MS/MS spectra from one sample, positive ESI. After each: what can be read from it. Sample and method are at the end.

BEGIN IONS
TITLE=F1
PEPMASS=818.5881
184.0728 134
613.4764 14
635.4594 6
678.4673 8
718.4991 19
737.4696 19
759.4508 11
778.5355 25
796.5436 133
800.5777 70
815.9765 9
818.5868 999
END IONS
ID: C44H85NO10P+; most likely C44H84NO10P as [M+H]+. No structure assigned. Class: Glycerophospholipids. This scan alone may not settle the call. Estimated probability 0.74. It comes off at 4.5 min.

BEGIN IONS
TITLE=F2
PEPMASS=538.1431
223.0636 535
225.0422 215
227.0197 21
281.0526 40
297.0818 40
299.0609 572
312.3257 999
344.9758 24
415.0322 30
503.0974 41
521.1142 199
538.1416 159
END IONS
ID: Likely siloxane background ion. This scan alone may not settle the call. Estimated probability 0.93. It comes off at 4.5 min.

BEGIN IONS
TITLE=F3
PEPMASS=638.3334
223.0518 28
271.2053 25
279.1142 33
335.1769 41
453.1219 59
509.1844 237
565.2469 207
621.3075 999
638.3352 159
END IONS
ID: Ion formula probably C33H54NO7P2+. Estimated probability 0.59. It comes off at 4.9 min.
Ranked candidates for C33H50O7P2 [M+NH4]+: 0.39 CC(C)(C)c1ccc(OP2OCC3(CO2)COP(=O)(Oc2ccc(C(C)(C)C)cc2C(C)(C)C)OC3)c(C(C)(C)C)c1; 0.61 none of these

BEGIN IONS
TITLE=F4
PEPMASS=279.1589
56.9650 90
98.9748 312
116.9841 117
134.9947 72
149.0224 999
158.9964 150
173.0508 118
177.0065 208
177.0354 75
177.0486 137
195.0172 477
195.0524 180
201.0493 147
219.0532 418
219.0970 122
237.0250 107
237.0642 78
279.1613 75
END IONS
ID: C16H23O4+; most likely C16H22O4 as [M+H]+. No structure assigned. Some main peaks are unassigned, so the spectrum may be mixed. It comes off at 4.1 min.

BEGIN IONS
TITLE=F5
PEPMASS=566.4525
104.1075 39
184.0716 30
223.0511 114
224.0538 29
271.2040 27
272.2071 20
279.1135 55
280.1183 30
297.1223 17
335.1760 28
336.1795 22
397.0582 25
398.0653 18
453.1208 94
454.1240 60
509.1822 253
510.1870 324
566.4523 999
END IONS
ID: Ion formula probably C30H65NO6P+. It comes off at 4.8 min.

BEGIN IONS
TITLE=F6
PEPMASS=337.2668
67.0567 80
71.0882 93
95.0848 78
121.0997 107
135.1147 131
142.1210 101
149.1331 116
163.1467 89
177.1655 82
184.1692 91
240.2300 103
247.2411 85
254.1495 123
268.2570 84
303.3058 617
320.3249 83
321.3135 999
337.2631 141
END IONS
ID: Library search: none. Formula: undetermined. Low-mass fragments fit 149.1331 C11H17+, 95.0848 C7H11+. It comes off at 4.6 min.

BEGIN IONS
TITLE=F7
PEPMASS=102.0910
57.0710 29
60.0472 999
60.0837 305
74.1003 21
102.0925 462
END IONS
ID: Ion formula probably C5H12NO+. It comes off at 5.1 min.

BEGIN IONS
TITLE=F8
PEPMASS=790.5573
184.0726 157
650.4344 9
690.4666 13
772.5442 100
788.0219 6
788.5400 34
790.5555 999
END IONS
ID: Ion formula probably C42H81NO10P+. Class: Glycerophospholipids. Estimated probability 0.90. It comes off at 3.7 min.

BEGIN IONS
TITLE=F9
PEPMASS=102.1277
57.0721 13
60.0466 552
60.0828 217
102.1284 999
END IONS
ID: Ion formula probably C6H16N+. It comes off at 3.9 min.

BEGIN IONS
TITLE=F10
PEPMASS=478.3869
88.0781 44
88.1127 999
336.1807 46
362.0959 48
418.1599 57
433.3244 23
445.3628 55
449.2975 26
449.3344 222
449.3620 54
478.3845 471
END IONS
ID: Ion formula probably C29H52NO4+. This scan alone may not settle the call. Estimated probability 0.80. It comes off at 5.1 min.

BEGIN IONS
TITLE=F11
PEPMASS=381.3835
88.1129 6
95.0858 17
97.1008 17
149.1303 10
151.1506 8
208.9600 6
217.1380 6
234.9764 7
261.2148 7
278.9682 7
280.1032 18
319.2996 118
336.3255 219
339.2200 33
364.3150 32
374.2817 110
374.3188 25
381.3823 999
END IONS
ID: The ion is C24H49N2O+. This scan alone may not settle the call. It comes off at 3.9 min.

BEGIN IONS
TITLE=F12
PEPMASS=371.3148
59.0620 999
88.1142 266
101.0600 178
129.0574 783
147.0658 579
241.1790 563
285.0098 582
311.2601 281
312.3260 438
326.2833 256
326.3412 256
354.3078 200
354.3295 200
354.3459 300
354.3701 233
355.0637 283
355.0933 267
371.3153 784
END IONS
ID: The ion is C22H43O4+. This scan alone may not settle the call. It comes off at 4.0 min.

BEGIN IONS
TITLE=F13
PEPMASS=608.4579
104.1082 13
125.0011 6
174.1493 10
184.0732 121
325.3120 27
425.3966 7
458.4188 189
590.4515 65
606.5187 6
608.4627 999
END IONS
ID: Likely the lipid LPC 24:0 (C32H66NO7P, [M+H]+). Estimated probability 0.70. It comes off at 5.2 min.

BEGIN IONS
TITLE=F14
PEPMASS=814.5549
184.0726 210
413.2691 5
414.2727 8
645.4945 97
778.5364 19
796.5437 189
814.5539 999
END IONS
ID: Ion formula probably C44H81NO10P+. Class: Glycerophospholipids. Estimated probability 0.83. It comes off at 3.8 min.

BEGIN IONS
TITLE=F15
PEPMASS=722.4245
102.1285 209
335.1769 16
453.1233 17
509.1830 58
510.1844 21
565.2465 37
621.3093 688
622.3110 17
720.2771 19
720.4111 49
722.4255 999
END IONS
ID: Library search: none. Candidate ion formulas, none certain: C42H60NO9+ (77% of fragment height). Low-mass fragments fit 102.1285 C6H16N+. It comes off at 4.8 min.

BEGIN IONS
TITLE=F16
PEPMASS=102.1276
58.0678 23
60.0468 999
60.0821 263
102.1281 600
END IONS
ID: Ion formula probably C6H16N+. May be an in-source fragment. It comes off at 4.5 min.

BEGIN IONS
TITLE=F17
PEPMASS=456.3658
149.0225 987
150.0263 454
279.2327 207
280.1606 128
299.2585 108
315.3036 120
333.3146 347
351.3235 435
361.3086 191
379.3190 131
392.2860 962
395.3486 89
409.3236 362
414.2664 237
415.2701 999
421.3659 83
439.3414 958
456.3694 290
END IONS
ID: Ion formula probably C26H50NO5+. This scan alone may not settle the call. Estimated probability 0.81. It comes off at 4.1 min.

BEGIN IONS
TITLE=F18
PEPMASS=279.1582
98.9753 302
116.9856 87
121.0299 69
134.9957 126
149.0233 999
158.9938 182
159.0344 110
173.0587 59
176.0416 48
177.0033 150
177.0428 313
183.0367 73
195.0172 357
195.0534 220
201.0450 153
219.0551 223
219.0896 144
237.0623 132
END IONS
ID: C16H23O4+; most likely C16H22O4 as [M+H]+. No structure assigned. Some main peaks are unassigned, so the spectrum may be mixed. It comes off at 5.1 min.

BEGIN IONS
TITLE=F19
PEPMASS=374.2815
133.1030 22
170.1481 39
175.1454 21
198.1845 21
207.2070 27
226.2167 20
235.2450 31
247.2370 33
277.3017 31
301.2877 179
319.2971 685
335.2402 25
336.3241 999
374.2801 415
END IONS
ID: Ion formula probably C22H41KNO+. Another ion of the same compound would help confirm this. It comes off at 3.9 min.

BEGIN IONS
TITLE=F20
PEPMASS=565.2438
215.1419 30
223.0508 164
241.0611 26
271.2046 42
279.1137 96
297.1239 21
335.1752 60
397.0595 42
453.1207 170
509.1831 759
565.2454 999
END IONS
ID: Ion formula probably C29H43O7P2+. Estimated probability 0.58. It comes off at 4.8 min.

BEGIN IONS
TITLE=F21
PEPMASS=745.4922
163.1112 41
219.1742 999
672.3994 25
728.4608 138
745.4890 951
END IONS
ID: Assigned ions: 728.4608 C44H62N3O6+, 219.1742 C15H23O+. [M+NH4]+ of C44H61N3O6; best candidate, uncertain: CC(C)(C)c1cc(Cn2c(=O)n(Cc3cc(C(C)(C)C)c(O)c(C(C)(C)C)c3)c(=O)n(Cc3cc(C(C)(C)C)c(O)c(C(C)(C)C)c3)c2=O)ccc1O. Estimated probability 0.67. It comes off at 4.2 min.
Ranked candidates for C44H61N3O6 [M+NH4]+: 0.67 CC(C)(C)c1cc(Cn2c(=O)n(Cc3cc(C(C)(C)C)c(O)c(C(C)(C)C)c3)c(=O)n(Cc3cc(C(C)(C)C)c(O)c(C(C)(C)C)c3)c2=O)ccc1O; 0.33 none of these

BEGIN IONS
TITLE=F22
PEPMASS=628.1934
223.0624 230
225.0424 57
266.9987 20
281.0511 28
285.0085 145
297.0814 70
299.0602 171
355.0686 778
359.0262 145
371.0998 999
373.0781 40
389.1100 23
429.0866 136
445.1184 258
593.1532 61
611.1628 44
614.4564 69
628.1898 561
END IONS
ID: Likely siloxane background ion. Estimated probability 0.95. It comes off at 4.0 min.

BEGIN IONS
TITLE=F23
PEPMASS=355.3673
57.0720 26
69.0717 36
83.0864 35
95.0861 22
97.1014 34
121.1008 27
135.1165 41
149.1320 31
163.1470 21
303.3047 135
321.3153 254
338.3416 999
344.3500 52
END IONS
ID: Fragment formulas: 338.3416 C22H44NO+, 135.1165 C10H15+. Ion formula probably C22H47N2O+. Estimated probability 0.81. It comes off at 4.5 min.

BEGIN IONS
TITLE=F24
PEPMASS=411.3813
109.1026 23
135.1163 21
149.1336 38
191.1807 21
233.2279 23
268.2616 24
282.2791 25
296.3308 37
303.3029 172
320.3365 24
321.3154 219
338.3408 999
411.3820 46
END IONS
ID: Ion formula probably C26H51O3+. This scan alone may not settle the call. Some main peaks are unassigned, so the spectrum may be mixed. It comes off at 4.5 min.

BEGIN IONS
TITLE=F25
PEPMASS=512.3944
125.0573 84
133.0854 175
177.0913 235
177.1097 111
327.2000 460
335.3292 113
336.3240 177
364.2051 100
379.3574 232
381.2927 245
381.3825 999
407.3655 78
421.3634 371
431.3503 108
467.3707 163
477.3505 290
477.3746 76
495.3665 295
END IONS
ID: Ion formula probably C29H54NO6+. This scan alone may not settle the call. It comes off at 3.9 min.

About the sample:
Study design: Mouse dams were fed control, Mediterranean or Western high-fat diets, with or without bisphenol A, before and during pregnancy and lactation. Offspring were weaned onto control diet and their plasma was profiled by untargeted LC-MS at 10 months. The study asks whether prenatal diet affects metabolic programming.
Sample: run type: pooled QC
Title: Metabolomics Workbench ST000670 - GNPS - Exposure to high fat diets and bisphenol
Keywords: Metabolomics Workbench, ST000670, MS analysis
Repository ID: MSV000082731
